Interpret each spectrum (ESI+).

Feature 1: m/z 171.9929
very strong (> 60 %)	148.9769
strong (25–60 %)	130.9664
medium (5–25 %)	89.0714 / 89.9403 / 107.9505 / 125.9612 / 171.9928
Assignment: Reads as inorganic or metal-containing ion. Estimated probability 0.80. Retention time: 110 s.

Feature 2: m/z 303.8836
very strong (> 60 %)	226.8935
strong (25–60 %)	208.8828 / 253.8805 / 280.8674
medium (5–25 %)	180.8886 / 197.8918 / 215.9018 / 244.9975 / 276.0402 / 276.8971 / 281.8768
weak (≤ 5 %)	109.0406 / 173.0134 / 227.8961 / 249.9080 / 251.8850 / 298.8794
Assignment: Reads as inorganic or metal-containing ion. Estimated probability 0.80. Retention time: 111 s.

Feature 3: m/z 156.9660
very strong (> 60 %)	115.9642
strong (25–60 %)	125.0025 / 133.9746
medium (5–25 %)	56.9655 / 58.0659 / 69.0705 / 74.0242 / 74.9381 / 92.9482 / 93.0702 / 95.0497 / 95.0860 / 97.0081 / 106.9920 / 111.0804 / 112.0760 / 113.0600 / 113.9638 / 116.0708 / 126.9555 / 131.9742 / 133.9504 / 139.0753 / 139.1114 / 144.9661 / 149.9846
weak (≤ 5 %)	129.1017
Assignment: Losses from the precursor: CH2O to 126.9555. Retention time: 109 s.

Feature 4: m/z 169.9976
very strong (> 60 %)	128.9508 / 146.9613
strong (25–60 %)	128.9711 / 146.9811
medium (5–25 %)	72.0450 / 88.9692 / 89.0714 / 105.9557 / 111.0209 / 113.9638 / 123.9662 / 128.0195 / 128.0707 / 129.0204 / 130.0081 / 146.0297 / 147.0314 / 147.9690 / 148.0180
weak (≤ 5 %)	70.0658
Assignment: Unassigned. Retention time: 108 s.

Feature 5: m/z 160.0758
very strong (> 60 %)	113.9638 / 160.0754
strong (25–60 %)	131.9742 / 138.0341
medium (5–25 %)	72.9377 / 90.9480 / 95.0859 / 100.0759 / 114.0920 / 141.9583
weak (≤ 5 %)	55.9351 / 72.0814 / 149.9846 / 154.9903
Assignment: Ion formula C10H10NO+; adduct and structure open. Much of the strong signal is not assigned to this ion. Retention time: 109 s.

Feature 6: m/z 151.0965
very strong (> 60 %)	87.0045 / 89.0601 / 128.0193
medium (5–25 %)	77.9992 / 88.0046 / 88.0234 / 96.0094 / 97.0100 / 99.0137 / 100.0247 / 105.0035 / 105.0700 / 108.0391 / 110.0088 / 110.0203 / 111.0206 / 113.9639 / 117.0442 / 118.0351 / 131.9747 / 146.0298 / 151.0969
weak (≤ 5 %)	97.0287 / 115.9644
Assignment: Ion formula C6H15O4+; adduct and structure open. This ion alone may not settle the call. Much of the strong signal is not assigned to this ion. Retention time: 114 s.

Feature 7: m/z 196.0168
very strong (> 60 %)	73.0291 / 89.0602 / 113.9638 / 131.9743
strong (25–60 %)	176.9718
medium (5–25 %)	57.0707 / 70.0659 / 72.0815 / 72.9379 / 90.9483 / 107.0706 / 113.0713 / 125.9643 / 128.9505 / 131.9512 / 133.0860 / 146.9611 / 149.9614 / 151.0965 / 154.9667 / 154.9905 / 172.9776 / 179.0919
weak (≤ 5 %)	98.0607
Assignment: Probably not a sample metabolite as such: iron adduct ion, FeC6H10N3O+. Estimated probability 0.90. Retention time: 111 s.

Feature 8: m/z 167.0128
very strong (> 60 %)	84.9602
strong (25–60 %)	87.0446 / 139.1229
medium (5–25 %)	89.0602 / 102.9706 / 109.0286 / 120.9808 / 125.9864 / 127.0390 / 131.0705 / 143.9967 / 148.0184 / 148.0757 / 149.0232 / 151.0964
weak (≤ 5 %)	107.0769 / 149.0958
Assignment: Fragments with one fitting formula: 87.0446 C4H7O2+. Retention time: 111 s.

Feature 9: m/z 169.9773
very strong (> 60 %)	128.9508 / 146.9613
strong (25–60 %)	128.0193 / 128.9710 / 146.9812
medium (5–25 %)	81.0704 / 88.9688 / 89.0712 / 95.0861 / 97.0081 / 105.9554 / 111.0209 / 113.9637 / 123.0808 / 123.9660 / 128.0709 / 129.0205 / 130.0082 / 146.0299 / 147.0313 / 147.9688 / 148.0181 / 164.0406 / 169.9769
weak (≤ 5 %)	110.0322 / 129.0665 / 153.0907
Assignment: Probably not a sample metabolite as such: iron adduct ion, FeC4H6N2O2+. Estimated probability 0.96. Retention time: 110 s.

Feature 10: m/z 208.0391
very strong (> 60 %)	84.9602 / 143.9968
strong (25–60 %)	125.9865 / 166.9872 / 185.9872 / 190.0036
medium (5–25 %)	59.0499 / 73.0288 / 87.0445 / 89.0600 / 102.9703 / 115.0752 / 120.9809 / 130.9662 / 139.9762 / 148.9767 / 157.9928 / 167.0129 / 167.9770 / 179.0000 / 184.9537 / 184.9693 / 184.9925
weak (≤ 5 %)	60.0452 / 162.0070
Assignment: Fragments with one fitting formula: 89.0600 C4H9O2+, 87.0445 C4H7O2+, 73.0288 C3H5O2+, 59.0499 C3H7O+. Retention time: 107 s.

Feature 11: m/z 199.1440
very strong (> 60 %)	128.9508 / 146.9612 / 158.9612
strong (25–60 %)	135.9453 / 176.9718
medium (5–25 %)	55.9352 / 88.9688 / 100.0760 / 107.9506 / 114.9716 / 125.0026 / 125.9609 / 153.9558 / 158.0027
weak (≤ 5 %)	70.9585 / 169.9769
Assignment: Reads as inorganic or metal-containing ion. Estimated probability 0.80. Retention time: 116 s.

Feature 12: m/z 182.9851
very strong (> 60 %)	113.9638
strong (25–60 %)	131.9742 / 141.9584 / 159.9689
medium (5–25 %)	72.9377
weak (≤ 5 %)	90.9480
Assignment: Reads as inorganic or metal-containing ion. Estimated probability 0.80. Retention time: 115 s.

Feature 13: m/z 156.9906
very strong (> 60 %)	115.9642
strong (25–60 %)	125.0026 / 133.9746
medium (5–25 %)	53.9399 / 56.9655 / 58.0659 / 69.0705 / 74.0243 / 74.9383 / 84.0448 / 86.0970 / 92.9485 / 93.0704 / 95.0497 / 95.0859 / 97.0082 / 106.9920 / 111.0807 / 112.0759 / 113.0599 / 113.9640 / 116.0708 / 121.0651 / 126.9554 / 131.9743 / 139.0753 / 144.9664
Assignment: Unknown. Retention time: 110 s.

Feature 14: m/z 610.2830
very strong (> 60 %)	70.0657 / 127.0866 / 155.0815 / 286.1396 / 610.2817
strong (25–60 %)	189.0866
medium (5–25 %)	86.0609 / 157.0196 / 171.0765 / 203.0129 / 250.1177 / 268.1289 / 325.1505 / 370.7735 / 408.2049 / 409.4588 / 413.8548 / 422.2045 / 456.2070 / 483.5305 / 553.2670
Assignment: Fragment formulas: 155.0815 C7H11N2O2+, 127.0866 C6H11N2O+, 70.0657 C4H8N+. [M+H]+ of C26H39N7O10; a weak lead is NCC(=O)N1CCCC1C(=O)N1CC(O)CC1C(=O)NCC(=O)N1CCCC1C(=O)N1CC(O)CC1C(=O)NCC(=O)O or something close to it. Estimated probability 0.54. Retention time: 115 s.
Ranked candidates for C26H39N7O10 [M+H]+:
  0.54 NCC(=O)N1CCCC1C(=O)N1CC(O)CC1C(=O)NCC(=O)N1CCCC1C(=O)N1CC(O)CC1C(=O)NCC(=O)O
  0.46 something else

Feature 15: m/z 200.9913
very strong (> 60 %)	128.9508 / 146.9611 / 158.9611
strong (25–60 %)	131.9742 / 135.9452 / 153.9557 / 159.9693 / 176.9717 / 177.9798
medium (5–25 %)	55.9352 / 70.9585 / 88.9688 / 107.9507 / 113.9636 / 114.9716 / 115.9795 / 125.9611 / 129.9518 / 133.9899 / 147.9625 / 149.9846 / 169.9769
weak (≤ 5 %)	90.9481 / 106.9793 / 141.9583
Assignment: Reads as inorganic or metal-containing ion. Estimated probability 0.80. Retention time: 116 s.

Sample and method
The study covers: Maribacter ulvicola strain DSM 15366, Algoriphagus sp. PR1, Zobellia uliginosa, Labrenzia sp. 011
Extract: SPE with methanol steps (20, 50, 100%)
Medium: marine broth
Dataset: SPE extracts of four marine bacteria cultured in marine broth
